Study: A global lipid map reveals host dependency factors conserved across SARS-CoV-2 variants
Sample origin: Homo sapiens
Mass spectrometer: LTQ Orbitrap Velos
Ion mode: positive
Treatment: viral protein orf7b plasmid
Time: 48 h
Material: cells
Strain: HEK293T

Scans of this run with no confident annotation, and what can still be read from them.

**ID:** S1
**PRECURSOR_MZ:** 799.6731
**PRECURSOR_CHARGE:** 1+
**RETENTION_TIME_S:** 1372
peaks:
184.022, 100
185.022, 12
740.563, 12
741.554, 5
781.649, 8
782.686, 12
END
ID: Best ion formula, uncertain: C46H92N2O6P+. This scan alone may not settle the call.

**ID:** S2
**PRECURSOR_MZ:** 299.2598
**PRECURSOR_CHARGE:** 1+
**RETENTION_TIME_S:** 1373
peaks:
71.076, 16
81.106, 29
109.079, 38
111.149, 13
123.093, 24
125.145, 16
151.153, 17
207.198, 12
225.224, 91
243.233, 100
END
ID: Best ion formula, uncertain: C18H35O3+. This scan alone may not settle the call. Some main peaks are unassigned, so the spectrum may be mixed.

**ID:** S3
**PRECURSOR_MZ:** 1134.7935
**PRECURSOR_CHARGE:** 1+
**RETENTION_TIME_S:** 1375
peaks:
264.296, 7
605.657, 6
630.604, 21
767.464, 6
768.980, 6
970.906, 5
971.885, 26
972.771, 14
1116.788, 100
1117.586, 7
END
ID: Best ion formula, uncertain: C60H112NO18+.

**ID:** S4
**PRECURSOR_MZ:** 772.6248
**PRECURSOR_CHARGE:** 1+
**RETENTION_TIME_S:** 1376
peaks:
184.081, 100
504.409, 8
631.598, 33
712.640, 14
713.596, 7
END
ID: Best ion formula, uncertain: C44H87NO7P+. This scan alone may not settle the call.

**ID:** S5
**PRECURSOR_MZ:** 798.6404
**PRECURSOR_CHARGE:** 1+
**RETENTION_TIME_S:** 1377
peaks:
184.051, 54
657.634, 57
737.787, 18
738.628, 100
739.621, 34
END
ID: Best ion formula, uncertain: C46H89NO7P+. This scan alone may not settle the call.

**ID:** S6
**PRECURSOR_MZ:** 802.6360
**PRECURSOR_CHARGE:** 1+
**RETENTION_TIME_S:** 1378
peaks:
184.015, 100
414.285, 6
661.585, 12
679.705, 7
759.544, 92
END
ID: Best ion formula, uncertain: C45H89NO8P+. This scan alone may not settle the call.

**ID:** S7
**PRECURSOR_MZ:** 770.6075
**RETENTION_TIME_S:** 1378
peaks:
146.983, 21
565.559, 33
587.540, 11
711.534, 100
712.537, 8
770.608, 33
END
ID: C42H86NNaO7P+; most likely C42H86NO7P as [M+Na]+. No structure assigned. Class: Glycerophospholipids.

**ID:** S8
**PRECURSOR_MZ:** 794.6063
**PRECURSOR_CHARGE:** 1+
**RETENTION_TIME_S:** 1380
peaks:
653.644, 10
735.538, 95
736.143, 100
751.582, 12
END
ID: The ion is C44H86NNaO7P+. This scan alone may not settle the call. Some main peaks are unassigned, so the spectrum may be mixed.
